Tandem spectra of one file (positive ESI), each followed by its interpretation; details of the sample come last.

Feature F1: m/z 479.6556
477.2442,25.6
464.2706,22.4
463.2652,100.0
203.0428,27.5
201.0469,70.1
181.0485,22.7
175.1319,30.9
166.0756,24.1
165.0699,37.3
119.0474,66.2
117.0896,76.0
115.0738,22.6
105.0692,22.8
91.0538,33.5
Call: Low-mass fragments fit 91.0538 C7H7+. Possible markers: 91.0538 (benzyl or tropylium). Formula: undetermined. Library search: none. Elutes at 8.2 min.

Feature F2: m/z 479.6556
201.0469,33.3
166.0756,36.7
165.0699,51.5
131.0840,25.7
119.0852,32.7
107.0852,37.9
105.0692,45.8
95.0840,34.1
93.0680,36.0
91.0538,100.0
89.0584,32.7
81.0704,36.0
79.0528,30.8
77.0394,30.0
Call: Low-mass fragments fit 119.0852 C9H11+, 107.0852 C8H11+, 91.0538 C7H7+, 81.0704 C6H9+. Possible markers: 91.0538 (benzyl or tropylium). Formula: undetermined. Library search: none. Elutes at 8.3 min.

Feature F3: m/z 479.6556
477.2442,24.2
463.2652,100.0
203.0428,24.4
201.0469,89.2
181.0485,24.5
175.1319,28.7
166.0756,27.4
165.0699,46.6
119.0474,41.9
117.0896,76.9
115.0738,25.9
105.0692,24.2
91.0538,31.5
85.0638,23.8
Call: Low-mass fragments fit 91.0538 C7H7+. Possible markers: 91.0538 (benzyl or tropylium). Formula: undetermined. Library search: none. Elutes at 8.3 min.

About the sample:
Study organism: Water
Preparation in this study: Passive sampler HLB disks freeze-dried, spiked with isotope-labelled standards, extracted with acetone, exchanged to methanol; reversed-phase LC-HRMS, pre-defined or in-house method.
Method: in-house method, reversed-phase LC-HRMS
Material: river water passive sampler extract
